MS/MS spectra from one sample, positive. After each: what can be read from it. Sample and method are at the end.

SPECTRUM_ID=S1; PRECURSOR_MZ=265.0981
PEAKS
140.0495 | 16 = C10H6N+; 167.0598 | 22 = C11H7N2+ (*c1nccc2c1[nH]c1ccccc12); 178.0664 | 6 = C13H8N+ (C3H5NO2 lost); 179.0700 | 5; 189.0535 | 7; 205.0762 | 42 = C14H9N2+ (C2H4O2 lost); 206.0832 | 100 = C14H10N2+•; 207.0915 | 15 = C14H11N2+ (C2H2O2 lost);
218.0832 | 10 = C15H10N2+•; 219.0905 | 37; 235.0851 | 8; 247.0872 | 31 = C16H11N2O+ (H2O lost); 265.0973 | 72 = C16H13N2O2+ (precursor)
Assignment: [M+H]+ of C16H12N2O2, probably Perlolyrine, OCc1ccc(-c2nccc3c2[nH]c2ccccc23)o1. Confidence 0.70. Elutes at 739 s.
Chance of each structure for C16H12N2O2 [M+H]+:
- Perlolyrine, OCc1ccc(-c2nccc3c2[nH]c2ccccc23)o1, p=70%
- other, p=30%

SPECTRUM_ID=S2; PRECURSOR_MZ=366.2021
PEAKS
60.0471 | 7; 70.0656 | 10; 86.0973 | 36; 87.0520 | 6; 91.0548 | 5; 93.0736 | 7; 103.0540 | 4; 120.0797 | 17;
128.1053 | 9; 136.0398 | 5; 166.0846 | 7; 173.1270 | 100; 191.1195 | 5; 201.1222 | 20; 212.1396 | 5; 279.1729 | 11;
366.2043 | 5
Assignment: Composition C18H28N3O5+; not identified further. Elutes at 740 s.

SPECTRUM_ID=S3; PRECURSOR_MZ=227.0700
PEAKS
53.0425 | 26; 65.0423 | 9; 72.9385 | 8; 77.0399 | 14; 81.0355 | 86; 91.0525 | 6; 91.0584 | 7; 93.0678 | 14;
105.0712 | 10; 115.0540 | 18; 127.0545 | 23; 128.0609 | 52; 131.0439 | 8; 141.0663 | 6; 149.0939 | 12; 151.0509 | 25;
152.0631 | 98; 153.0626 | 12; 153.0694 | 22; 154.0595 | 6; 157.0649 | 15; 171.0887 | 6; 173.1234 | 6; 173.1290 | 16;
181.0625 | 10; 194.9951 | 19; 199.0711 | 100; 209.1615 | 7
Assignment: Ion C14H11O3+, likely [M+H]+ of C14H10O3; structure open. Elutes at 744 s.

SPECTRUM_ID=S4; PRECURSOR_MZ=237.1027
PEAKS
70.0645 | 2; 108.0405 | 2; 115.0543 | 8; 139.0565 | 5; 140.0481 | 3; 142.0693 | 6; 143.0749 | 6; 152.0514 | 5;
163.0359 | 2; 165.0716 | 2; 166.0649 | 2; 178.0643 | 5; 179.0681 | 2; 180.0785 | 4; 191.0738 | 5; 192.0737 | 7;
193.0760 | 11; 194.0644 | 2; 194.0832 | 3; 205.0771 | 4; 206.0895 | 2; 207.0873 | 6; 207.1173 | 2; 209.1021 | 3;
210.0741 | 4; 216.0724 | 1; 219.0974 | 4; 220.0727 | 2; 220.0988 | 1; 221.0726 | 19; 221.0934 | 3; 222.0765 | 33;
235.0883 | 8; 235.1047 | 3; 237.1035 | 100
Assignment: Tentative composition C15H13N2O+. This spectrum alone may not be enough to confirm it. Elutes at 744 s.

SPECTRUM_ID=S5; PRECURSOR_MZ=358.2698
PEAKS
69.0714 | 7; 86.0975 | 100 = C5H12N+; 199.1803 | 79 = C11H23N2O+; 227.1752 | 18 = C12H23N2O2+; 245.1870 | 7 = C12H25N2O3+; 257.1783 | 6
Assignment: Ion C18H36N3O4+, likely [M+H]+ of C18H35N3O4; structure open. Confidence 0.98. Elutes at 744 s.
Chance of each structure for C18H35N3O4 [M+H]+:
- Leu-leu-leu, CC(C)CC(N)C(=O)NC(CC(C)C)C(=O)NC(CC(C)C)C(=O)O, p=15%
- Ile-Ile-Ile, CCC(C)C(N)C(=O)NC(C(=O)NC(C(=O)O)C(C)CC)C(C)CC, p=4%
- other, p=81%

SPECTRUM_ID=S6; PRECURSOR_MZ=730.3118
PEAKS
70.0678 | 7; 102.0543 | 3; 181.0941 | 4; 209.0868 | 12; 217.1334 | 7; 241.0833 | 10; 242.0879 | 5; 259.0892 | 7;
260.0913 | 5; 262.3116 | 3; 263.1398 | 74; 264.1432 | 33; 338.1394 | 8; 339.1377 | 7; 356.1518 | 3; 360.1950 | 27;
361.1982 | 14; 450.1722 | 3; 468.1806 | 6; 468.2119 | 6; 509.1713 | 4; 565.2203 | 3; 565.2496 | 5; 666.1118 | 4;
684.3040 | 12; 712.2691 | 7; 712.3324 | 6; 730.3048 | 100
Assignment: Candidate ion formulas, none certain: C43H44N3O8+ 0.09. Elutes at 744 s.

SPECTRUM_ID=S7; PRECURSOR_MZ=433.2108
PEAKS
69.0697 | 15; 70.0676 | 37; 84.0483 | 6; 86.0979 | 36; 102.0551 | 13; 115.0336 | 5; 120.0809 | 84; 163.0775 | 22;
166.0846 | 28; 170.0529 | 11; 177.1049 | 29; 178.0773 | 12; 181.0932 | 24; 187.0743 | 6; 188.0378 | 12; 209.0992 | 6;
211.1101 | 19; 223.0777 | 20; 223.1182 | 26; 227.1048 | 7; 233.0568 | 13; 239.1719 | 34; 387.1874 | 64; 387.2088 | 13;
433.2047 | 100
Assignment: Mass differences fit CH2O2 to 387.2088. Small ions: 120.0809 C8H10N+, 102.0551 C4H8NO2+, 69.0697 C5H9+. Possible markers: 120.0809 (phenylalanine immonium). Elutes at 745 s.

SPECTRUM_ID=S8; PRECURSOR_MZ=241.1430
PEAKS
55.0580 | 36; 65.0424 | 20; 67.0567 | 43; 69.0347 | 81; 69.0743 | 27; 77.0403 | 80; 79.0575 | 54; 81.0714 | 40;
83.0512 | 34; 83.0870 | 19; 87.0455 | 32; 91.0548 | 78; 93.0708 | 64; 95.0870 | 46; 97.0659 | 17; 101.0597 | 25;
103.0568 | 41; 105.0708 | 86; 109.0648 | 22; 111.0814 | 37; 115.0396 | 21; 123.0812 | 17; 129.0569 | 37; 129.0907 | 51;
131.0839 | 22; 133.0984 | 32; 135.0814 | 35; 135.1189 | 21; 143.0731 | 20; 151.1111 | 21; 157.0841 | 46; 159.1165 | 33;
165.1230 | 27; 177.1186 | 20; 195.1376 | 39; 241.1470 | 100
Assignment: Mass differences fit CH2O2 to 195.1376. Small ions: 135.0814 C9H11O+, 115.0396 C5H7O3+, 111.0814 C7H11O+, 105.0708 C8H9+, 97.0659 C6H9O+, 95.0870 C7H11+, 93.0708 C7H9+, 91.0548 C7H7+, 69.0347 C4H5O+. Possible markers: 91.0548 (benzyl or tropylium). Elutes at 746 s.

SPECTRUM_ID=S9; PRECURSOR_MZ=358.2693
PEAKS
69.0722 | 13; 70.0638 | 5; 86.0976 | 100 = C5H12N+; 130.0695 | 5; 199.1785 | 62; 200.0797 | 7; 227.1735 | 22; 229.0378 | 5;
245.1868 | 16 = C12H25N2O3+; 304.1497 | 4; 341.0842 | 5; 341.2009 | 9
Assignment: Tentative composition C18H36N3O4+. This spectrum alone may not be enough to confirm it. Confidence 0.55. Elutes at 746 s.

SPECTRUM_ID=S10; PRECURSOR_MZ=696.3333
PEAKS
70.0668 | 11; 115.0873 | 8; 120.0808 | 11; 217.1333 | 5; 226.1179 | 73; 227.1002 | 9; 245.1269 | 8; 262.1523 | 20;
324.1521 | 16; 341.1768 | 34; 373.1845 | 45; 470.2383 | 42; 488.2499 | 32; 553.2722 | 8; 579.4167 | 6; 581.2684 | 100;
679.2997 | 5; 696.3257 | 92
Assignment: Small ions: 120.0808 C8H10N+, 115.0873 C5H11N2O+. Elutes at 746 s.

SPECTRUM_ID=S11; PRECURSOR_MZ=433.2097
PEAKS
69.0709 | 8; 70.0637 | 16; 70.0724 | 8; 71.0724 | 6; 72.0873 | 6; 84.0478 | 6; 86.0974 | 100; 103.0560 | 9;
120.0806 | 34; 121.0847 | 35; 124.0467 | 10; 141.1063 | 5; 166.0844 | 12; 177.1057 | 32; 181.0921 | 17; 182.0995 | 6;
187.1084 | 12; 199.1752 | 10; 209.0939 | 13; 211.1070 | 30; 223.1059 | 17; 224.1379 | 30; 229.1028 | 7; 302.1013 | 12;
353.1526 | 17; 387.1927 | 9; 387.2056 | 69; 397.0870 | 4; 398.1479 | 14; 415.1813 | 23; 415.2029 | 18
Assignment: Mass differences fit H2O to 415.2029, CH2O2 to 387.2056. Small ions: 120.0806 C8H10N+, 86.0974 C5H12N+, 69.0709 C5H9+. Possible markers: 120.0806 (phenylalanine immonium), 86.0974 (leucine or isoleucine immonium). Elutes at 747 s.

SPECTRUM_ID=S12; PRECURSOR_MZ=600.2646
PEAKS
70.0658 | 29 = C4H8N+; 116.0717 | 8 = C5H10NO2+; 120.0811 | 9 = C8H10N+; 195.0766 | 9 = C9H11N2O3+; 213.1174 | 7; 217.1360 | 100; 227.0919 | 6; 241.0755 | 7 = C17H9N2+;
245.1265 | 46; 255.0997 | 10 = C11H15N2O5+; 263.1380 | 17; 325.1728 | 6; 338.1363 | 72 = C15H20N3O6+; 342.1859 | 5; 360.1884 | 67 = C14H26N5O6+; 457.2094 | 64 = C23H29N4O6+;
471.2400 | 9; 485.2119 | 87 = C20H31N5O9+•; 600.2692 | 97 = C29H38N5O9+ (precursor)
Assignment: Ion C29H38N5O9+, likely [M+H]+ of C29H37N5O9; structure open. Class: Polypeptides. Confidence 0.96. Elutes at 748 s.
Chance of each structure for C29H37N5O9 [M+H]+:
- O=C(O)CCC(NC(=O)C1CCC(=O)N1)C(=O)N1CCCC1C(=O)NC(Cc1ccccc1)C(=O)N1CCCC1C(=O)O (in silico), p=13%
- other, p=87%

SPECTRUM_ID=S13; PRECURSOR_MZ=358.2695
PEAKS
69.0712 | 10 = C5H9+; 86.0974 | 100 = C5H12N+; 199.1802 | 59 = C11H23N2O+; 227.1762 | 20 = C12H23N2O2+; 245.1847 | 16
Assignment: Ion C18H36N3O4+, likely [M+H]+ of C18H35N3O4; structure open. Confidence 0.98. Elutes at 749 s.
Chance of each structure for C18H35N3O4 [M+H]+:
- Leu-leu-leu, CC(C)CC(N)C(=O)NC(CC(C)C)C(=O)NC(CC(C)C)C(=O)O, p=15%
- Ile-Ile-Ile, CCC(C)C(N)C(=O)NC(C(=O)NC(C(=O)O)C(C)CC)C(C)CC, p=4%
- other, p=81%

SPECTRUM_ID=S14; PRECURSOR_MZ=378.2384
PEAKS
55.0583 | 4; 72.0835 | 36; 86.0980 | 85; 120.0818 | 14 = C8H10N+; 166.0847 | 17; 185.1654 | 100 = C10H21N2O+; 213.1593 | 42 = C11H21N2O2+; 265.1559 | 16 = C14H21N2O3+
Assignment: [M+H]+ of C20H31N3O4; a weak lead is Val-Ile-Phe, CCC(C)C(NC(=O)C(N)C(C)C)C(=O)NC(Cc1ccccc1)C(=O)O or something close to it. Class: Polypeptides. This scan alone may not settle the call. Confidence 0.52. Elutes at 749 s.
Chance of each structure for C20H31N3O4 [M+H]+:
- Val-Leu-Phe, CC(C)CC(NC(=O)C(N)C(C)C)C(=O)NC(Cc1ccccc1)C(=O)O, p=17%
- Val-Ile-Phe, CCC(C)C(NC(=O)C(N)C(C)C)C(=O)NC(Cc1ccccc1)C(=O)O, p=7%
- other, p=76%

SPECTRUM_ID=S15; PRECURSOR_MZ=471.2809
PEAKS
70.0677 | 46; 84.0451 | 8 = C4H6NO+; 86.0975 | 13 = C5H12N+; 116.0719 | 67 = C5H10NO2+; 120.0816 | 82 = C8H10N+; 181.0979 | 32 = C9H13N2O2+; 209.0926 | 19 = C10H13N2O3+; 213.1217 | 7;
215.1395 | 19 = C10H19N2O3+; 229.1532 | 10; 243.1338 | 37 = C11H19N2O4+; 263.1408 | 100 = C14H19N2O3+; 328.1677 | 6; 356.2205 | 11; 453.2063 | 5
Assignment: Ion C22H39N4O7+, likely [M+H]+ of C22H38N4O7; structure open. Confidence 0.85. Elutes at 750 s.

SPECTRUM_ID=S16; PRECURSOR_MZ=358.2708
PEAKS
69.0720 | 13; 86.0976 | 100 = C5H12N+; 199.1801 | 36 = C11H23N2O+; 227.1748 | 18 = C12H23N2O2+; 245.1860 | 18 = C12H25N2O3+
Assignment: Ion C18H36N3O4+, likely [M+H]+ of C18H35N3O4; structure open. Confidence 0.98. Elutes at 750 s.
Chance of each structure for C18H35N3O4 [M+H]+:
- Leu-leu-leu, CC(C)CC(N)C(=O)NC(CC(C)C)C(=O)NC(CC(C)C)C(=O)O, p=15%
- Ile-Ile-Ile, CCC(C)C(N)C(=O)NC(C(=O)NC(C(=O)O)C(C)CC)C(C)CC, p=4%
- other, p=81%

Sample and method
Source given for the study: vinegar
Mass spectrometer: Agilent 5977B,  TripleTOF5600
Material: commercial vinegar
Dataset: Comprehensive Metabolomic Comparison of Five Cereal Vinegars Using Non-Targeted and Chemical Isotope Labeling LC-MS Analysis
